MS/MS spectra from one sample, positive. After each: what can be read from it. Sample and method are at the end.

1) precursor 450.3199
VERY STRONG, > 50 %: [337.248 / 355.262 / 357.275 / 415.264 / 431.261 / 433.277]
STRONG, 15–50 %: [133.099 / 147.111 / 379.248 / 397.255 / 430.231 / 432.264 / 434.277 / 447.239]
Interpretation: The ion is C26H44NO5+. Some main peaks are unassigned, so the spectrum may be mixed. Retention 6.3 min.

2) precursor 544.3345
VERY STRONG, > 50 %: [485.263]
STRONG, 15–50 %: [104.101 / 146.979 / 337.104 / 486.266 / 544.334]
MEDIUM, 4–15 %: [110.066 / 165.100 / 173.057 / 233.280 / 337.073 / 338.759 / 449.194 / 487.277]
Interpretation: Ion formula probably C26H52NNaO7P+. Retention 6.9 min.

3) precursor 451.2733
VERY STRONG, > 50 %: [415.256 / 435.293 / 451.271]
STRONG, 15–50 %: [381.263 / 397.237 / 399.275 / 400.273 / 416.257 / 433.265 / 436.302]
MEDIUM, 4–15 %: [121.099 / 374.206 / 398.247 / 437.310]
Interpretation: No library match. No formula scored well. Mass differences fit 3 H2O to 397.237. Retention 7.3 min.

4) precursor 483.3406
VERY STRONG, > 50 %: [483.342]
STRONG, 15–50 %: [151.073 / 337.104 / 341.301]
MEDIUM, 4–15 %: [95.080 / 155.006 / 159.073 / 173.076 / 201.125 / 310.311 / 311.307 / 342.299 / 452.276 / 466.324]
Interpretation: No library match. No formula scored well. Retention 7.3 min.

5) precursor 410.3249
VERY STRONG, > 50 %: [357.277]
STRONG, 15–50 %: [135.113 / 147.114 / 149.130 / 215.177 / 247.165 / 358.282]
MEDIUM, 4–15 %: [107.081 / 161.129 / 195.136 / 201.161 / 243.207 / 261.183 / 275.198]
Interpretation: Likely formula C24H40O4 ([M+NH4]+, ion C24H44NO4+). Class: Steroids and steroid derivatives. Retention 6.2 min.
Peaks:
357.277 = C24H37O2+ loss of 2 H2O + NH3
215.177 = C16H23+
201.161 = C15H21+
195.136 = C12H19O2+
149.130 = C11H17+
Candidates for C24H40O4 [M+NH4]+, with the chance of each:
0.10 Deoxycholic acid, CC(CCC(=O)O)C1CCC2C3CCC4CC(O)CCC4(C)C3CC(O)C12C
0.04 Hyodeoxycholic acid, CC(CCC(=O)O)C1CCC2C3CC(O)C4CC(O)CCC4(C)C3CCC12C
0.03 Isodeoxycholic acid, CC(CCC(=O)O)C1CCC2C3C(O)CC4CCCCC4(C)C3CC(O)C12C
0.83 other

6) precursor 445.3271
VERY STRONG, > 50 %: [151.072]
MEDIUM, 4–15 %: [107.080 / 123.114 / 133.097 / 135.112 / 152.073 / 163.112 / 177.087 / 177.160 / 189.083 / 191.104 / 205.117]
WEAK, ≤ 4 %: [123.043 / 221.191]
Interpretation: Ion formula probably C28H45O4+. This scan alone may not settle the call. Some main peaks are unassigned, so the spectrum may be mixed. Retention 7.4 min.

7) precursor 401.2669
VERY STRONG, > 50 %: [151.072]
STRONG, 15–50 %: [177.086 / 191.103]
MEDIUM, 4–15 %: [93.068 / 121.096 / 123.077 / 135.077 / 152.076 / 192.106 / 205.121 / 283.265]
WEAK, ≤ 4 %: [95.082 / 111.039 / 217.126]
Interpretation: The ion is C25H37O4+. This scan alone may not settle the call. Some main peaks are unassigned, so the spectrum may be mixed. Retention 7.4 min.

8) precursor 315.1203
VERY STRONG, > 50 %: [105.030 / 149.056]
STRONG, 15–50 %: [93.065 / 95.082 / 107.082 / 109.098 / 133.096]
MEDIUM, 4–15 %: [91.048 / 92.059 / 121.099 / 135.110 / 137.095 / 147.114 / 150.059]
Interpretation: Ion formula probably C16H20NaO5+. Retention 7.0 min.
Peaks:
149.056 = C7H10NaO2+
137.095 = C9H13O+
121.099 = C9H13+
105.030 = C5H6NaO+
Candidates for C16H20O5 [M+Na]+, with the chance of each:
0.34 2-[2-(2-prop-2-ynoxyethoxy)ethoxy]ethyl benzoate, C#CCOCCOCCOCCOC(=O)c1ccccc1
0.66 other

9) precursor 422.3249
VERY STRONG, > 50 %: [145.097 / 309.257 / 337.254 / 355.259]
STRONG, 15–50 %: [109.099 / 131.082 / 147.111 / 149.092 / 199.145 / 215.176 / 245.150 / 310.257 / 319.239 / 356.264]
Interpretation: The ion is C25H44NO4+. This scan alone may not settle the call. Some main peaks are unassigned, so the spectrum may be mixed. Retention 6.9 min.

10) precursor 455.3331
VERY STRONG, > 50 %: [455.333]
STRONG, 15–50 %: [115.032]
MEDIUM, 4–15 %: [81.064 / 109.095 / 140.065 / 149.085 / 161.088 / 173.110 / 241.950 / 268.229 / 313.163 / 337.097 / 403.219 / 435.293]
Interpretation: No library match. No formula scored well. Retention 7.5 min.

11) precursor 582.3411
VERY STRONG, > 50 %: [146.057 / 192.062 / 355.262]
STRONG, 15–50 %: [174.052]
MEDIUM, 4–15 %: [147.060 / 175.055 / 193.066 / 337.249 / 356.262]
WEAK, ≤ 4 %: [227.177]
Interpretation: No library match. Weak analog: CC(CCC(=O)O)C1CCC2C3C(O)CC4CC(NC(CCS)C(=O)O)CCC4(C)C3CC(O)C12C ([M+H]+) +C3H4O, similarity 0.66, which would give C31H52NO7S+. No formula scored well. Retention 6.4 min.

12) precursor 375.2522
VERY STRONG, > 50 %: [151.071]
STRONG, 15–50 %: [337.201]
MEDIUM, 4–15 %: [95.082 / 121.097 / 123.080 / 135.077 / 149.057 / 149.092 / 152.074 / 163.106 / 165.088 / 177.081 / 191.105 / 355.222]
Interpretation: Ion formula probably C23H35O4+. Some main peaks are unassigned, so the spectrum may be mixed. Retention 7.1 min.

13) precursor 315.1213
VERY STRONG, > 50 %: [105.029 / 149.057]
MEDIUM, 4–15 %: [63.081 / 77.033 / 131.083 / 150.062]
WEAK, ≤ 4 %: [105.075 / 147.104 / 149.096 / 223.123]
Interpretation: Ion formula probably C18H19O5+. Another ion of the same compound would help confirm this. Retention 7.5 min.
Peaks:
149.057 = C9H9O2+
131.083 = C10H11+

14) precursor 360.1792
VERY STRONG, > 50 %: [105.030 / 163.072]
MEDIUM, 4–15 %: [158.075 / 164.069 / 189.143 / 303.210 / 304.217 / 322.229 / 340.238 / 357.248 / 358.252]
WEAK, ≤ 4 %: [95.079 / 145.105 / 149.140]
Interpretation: Ion formula probably C20H26NO5+. Some main peaks are unassigned, so the spectrum may be mixed. Retention 7.1 min.

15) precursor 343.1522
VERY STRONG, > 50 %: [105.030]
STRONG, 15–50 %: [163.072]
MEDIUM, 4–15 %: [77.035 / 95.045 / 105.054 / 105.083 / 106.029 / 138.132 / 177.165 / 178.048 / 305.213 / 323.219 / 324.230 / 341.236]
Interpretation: Likely formula C20H22O5 ([M+H]+, ion C20H23O5+). Some main peaks are unassigned, so the spectrum may be mixed. Retention 7.1 min.

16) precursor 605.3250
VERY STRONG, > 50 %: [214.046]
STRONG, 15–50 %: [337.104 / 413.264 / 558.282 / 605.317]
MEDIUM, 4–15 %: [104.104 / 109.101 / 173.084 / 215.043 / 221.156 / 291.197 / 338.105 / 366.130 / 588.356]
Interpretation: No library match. No formula scored well. Fragments with one fitting formula: 109.101 C8H13+. Retention 6.5 min.

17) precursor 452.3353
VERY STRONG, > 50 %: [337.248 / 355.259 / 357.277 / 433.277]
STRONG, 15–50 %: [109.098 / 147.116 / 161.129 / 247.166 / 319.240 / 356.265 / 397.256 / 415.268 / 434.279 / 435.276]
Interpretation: Likely formula C26H42O5 ([M+NH4]+, ion C26H46NO5+). Class: Steroids and steroid derivatives. Retention 6.3 min.
Peaks:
357.277 = C24H37O2+ loss of C2H9NO3
355.259 = C24H35O2+ loss of C2H11NO3
337.248 = C24H33O+
319.240 = C24H31+
247.166 = C16H23O2+
Candidates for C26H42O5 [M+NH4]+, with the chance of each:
0.22 CC(=O)OC1CCC2(C)C(CCC3C2CC(O)C2(C)C(C(C)CCC(=O)O)CCC32)C1
0.08 CC(=O)OC1CC2CC(O)CCC2(C)C2CCC3(C)C(C(C)CCC(=O)O)CCC3C12
0.06 CC(=O)OC1CCC2(C)C(C1)CC(O)C1C2CCC2(C)C(C(C)CCC(=O)O)CCC12
0.05 CC(=O)OC1CC2C(CCC3CC(O)CCC32C)C2CCC(C(C)CCC(=O)O)C12C
0.59 other

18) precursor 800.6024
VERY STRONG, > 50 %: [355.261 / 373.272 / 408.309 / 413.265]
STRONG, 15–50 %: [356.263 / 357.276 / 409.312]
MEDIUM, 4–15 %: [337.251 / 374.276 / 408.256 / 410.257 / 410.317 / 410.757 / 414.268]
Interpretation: Ion formula probably C48H82NO8+. Retention 6.3 min.
Peaks:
413.265 = C26H37O4+
410.257 = C30H34O+•
408.256 = C19H38NO8+
357.276 = C24H37O2+
355.261 = C24H35O2+

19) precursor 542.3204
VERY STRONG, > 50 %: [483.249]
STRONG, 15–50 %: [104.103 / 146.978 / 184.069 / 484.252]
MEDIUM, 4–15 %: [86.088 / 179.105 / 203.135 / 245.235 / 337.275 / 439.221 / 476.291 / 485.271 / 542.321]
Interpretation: The ion is C26H50NNaO7P+. Retention 6.5 min.

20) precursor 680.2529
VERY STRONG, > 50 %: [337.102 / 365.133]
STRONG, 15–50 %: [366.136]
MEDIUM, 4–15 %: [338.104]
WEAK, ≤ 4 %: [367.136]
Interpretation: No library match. Ranked ion formulas (unconfirmed): C32H42NO15+ 0.36. Retention 7.5 min.

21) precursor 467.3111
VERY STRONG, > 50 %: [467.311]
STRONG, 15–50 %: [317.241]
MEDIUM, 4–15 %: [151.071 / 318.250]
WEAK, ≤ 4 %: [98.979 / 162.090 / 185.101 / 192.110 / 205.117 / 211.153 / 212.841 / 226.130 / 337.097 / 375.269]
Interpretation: Ion formula probably C28H44NaO4+. Another ion of the same compound would help confirm this. Retention 7.4 min.

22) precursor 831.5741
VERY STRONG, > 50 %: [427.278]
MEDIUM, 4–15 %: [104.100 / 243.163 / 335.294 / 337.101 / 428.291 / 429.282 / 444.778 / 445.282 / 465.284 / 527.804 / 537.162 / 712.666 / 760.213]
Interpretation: The ion is C50H80NaO8+. This scan alone may not settle the call. Retention 6.9 min.

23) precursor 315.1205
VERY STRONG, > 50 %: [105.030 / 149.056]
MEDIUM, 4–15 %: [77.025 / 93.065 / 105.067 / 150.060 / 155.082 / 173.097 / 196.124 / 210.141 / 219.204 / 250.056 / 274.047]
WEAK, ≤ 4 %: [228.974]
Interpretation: The ion is C18H19O5+. This scan alone may not settle the call. Some main peaks are unassigned, so the spectrum may be mixed. Retention 6.4 min.

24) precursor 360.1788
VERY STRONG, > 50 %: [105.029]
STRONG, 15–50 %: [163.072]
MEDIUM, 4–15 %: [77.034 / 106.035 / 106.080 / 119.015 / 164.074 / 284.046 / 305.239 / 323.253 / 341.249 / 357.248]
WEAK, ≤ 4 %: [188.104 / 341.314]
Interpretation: Ion formula probably C20H26NO5+. Another ion of the same compound would help confirm this. Some main peaks are unassigned, so the spectrum may be mixed. Retention 7.6 min.

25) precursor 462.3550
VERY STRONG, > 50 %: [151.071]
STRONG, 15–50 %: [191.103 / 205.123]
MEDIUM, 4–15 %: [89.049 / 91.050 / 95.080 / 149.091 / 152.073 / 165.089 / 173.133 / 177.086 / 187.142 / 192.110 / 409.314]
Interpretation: Ion formula probably C28H48NO4+. Some main peaks are unassigned, so the spectrum may be mixed. Retention 7.4 min.

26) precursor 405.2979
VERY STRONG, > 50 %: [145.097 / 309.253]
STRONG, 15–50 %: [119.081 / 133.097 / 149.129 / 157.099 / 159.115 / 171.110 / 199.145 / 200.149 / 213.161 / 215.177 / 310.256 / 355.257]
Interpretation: The ion is C25H41O4+. This scan alone may not settle the call. Some main peaks are unassigned, so the spectrum may be mixed. Retention 6.9 min.

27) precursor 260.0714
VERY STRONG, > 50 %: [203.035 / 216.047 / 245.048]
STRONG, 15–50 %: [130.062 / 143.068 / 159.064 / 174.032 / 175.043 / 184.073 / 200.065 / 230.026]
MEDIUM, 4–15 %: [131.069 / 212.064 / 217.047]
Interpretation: Likely formula C14H13NO2S ([M+H]+, ion C14H14NO2S+). Retention 6.4 min.
Peaks:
245.048 = C13H11NO2S+•
230.026 = C12H8NO2S+ loss of C2H6
216.047 = C12H10NOS+ loss of C2H4O
200.065 = C13H12S+•
184.073 = C12H10NO+ loss of C2H4OS
175.043 = C10H9NS+•

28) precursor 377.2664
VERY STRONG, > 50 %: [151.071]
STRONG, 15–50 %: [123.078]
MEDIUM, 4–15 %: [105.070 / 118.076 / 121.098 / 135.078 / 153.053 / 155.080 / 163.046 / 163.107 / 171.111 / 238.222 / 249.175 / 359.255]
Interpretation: Ion formula probably C23H37O4+. Some main peaks are unassigned, so the spectrum may be mixed. Retention 7.4 min.

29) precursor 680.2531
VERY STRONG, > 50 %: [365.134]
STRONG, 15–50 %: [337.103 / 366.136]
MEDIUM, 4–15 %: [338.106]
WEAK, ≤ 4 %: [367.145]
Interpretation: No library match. Ranked ion formulas (unconfirmed): C32H42NO15+ 0.33. Retention 7.0 min.

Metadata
Organism: Mus musculus
Mass spectrometer: maXis
Strain: C57BL/6NHsd
Material: feces
Dataset: Letrozole Treated Mice Fecal Metabolome
